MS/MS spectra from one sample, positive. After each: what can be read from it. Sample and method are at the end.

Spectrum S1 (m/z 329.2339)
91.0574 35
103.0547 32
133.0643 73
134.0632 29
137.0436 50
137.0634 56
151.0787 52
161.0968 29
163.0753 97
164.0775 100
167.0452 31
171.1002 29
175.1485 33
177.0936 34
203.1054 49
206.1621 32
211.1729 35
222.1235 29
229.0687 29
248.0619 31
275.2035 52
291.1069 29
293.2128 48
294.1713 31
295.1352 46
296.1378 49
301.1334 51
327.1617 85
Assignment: Losses from the precursor: 2 H2O to 293.2128, 3 H2O to 275.2035. RT 179 s.

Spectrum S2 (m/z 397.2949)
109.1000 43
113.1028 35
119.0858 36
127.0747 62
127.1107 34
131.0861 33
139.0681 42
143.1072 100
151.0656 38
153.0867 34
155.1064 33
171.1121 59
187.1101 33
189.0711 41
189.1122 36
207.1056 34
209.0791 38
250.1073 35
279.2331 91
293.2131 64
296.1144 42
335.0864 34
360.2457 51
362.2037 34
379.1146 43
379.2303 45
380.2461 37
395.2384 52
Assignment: Tentative composition C23H41O5+. Much of the strong signal is not assigned to this ion. RT 240 s.

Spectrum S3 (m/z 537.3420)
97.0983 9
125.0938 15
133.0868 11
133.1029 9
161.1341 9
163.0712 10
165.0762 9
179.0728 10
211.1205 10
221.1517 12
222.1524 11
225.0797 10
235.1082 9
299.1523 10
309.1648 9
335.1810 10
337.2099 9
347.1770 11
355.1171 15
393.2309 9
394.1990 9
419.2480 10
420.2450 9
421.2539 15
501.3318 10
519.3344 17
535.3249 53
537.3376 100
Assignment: Losses from the precursor: H2O to 519.3344. RT 255 s.

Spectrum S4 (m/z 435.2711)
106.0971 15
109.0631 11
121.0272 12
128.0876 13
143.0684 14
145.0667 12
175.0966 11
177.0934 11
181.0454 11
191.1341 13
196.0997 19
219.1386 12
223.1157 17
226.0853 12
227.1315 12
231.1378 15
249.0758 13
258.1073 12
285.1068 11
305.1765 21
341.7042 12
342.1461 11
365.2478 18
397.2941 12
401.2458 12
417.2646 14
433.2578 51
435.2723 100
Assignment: Losses from the precursor: H2O to 417.2646. Fragments with one fitting formula: 106.0971 C3H12N3O+. RT 266 s.

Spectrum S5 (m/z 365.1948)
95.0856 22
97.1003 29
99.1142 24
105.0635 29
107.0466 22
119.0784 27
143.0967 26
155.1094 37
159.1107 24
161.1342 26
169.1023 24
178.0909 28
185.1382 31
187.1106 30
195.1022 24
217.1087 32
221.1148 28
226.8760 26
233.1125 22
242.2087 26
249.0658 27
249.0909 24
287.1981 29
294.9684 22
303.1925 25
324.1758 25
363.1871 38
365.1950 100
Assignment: Tentative composition C20H29O6+. Much of the strong signal is not assigned to this ion. RT 271 s.

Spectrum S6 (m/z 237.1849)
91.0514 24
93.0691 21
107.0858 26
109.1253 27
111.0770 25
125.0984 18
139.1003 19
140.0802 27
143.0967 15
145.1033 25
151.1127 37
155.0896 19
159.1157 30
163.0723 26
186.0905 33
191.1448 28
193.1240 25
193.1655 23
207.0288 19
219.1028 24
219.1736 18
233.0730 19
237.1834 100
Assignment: Tentative composition C15H25O2+. RT 286 s.

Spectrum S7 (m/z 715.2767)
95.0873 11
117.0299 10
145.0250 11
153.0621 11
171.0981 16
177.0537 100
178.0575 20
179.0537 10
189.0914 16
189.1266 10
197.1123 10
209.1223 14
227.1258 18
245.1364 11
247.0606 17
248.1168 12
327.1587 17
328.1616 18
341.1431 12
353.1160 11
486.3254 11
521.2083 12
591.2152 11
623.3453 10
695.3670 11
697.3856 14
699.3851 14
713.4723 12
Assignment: Tentative composition C40H43O12+. This scan alone may not settle the call. Confidence 0.72. RT 314 s.
Structure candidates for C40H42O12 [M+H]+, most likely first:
  28% COc1cc(C=CC(=O)OCC(Cc2ccc(O)c(OC)c2)C(COC(=O)C=Cc2ccc(O)c(OC)c2)Cc2ccc(O)c(OC)c2)ccc1O
  7% COc1ccc(C=CC(=O)OCC(Cc2ccc(O)c(OC)c2)C(COC(=O)C=Cc2ccc(O)c(OC)c2)Cc2ccc(O)c(OC)c2)cc1O
  3% COc1cc(C=CC(=O)Oc2ccc(CC(CO)C(CO)Cc3ccc(OC(=O)C=Cc4ccc(O)c(OC)c4)c(OC)c3)cc2OC)ccc1O
  62% something else
Peaks:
  95.0873: C7H11+
  177.0537: C10H9O3+
  179.0537: C6H11O6+
  189.0914: C12H13O2+
  189.1266: C13H17O+
  227.1258: C12H19O4+
  245.1364: C12H21O5+
  247.0606: C13H11O5+
  327.1587: C20H23O4+
  341.1431: C13H25O10+
  353.1160: C24H17O3+

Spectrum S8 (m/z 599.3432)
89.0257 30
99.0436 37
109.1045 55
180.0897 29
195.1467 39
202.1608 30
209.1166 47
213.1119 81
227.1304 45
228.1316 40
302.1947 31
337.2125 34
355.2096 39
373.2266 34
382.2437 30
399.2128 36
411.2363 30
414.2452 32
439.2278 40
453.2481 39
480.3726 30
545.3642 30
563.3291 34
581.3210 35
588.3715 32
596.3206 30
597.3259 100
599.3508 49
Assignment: Not annotated. RT 320 s.

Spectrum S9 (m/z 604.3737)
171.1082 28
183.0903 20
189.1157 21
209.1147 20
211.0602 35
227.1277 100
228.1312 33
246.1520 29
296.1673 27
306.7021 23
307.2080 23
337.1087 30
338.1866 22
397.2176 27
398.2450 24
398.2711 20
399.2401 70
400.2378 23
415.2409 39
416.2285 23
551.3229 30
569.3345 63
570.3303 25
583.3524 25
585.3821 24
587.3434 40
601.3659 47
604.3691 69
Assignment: Tentative composition C30H54NO11+. This ion alone may not settle the call. Confidence 0.67. RT 334 s.
Peaks:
  211.0602: C10H11O5+
  227.1277: C12H19O4+
  307.2080: C22H27O+
  397.2176: C21H33O7+
  398.2711: C18H40NO8+
  399.2401: C21H35O7+
  400.2378: C20H34NO7+
  416.2285: C20H34NO8+
  551.3229: C30H47O9+ (2 H2O + NH3 lost)
  569.3345: C30H49O10+ (H2O + NH3 lost)
  570.3303: C29H48NO10+ (CH6O lost)
  587.3434: C30H51O11+ (NH3 lost)
  604.3691: precursor

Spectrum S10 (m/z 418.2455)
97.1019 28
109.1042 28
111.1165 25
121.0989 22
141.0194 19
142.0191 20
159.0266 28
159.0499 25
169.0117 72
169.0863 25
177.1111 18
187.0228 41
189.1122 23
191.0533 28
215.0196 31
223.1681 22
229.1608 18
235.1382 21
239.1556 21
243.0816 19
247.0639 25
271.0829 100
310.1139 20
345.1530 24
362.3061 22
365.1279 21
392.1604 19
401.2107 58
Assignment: Fragments with one fitting formula: 111.1165 C8H15+, 97.1019 C7H13+. RT 377 s.

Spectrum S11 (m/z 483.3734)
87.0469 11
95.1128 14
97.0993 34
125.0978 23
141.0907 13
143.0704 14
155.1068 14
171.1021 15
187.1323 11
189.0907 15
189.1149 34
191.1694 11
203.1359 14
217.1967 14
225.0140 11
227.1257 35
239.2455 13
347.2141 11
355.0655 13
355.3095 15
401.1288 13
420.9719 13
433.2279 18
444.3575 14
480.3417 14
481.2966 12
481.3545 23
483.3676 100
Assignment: The ion is C28H51O6+. Possibly formed in the source. RT 465 s.

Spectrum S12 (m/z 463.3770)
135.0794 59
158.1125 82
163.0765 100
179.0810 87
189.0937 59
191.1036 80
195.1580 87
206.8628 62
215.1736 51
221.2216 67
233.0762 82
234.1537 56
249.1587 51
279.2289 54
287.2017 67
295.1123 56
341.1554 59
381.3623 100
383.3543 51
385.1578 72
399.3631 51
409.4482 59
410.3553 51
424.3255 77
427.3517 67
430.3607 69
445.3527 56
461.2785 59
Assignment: Tentative composition C29H51O4+. Much of the strong signal is not assigned to this ion. RT 486 s.

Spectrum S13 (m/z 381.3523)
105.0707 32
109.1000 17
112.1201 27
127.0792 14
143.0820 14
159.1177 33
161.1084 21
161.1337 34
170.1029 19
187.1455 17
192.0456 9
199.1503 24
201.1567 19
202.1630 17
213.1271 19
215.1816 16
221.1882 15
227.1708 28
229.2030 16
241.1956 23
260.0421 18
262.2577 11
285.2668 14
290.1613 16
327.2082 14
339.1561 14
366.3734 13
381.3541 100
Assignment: Ranked ion formulas (unconfirmed): C28H45+ 0.30. RT 491 s.

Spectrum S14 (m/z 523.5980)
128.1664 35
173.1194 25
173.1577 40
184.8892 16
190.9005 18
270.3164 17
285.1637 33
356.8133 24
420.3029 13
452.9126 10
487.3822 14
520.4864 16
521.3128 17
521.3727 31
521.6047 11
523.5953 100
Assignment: Tentative composition C36H76N+. What was isolated is the M+1 isotope of that ion. RT 588 s.

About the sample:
MS platform: maXis
Run type: blank
Method: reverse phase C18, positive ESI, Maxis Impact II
Project: Lululemon clothes study
MassIVE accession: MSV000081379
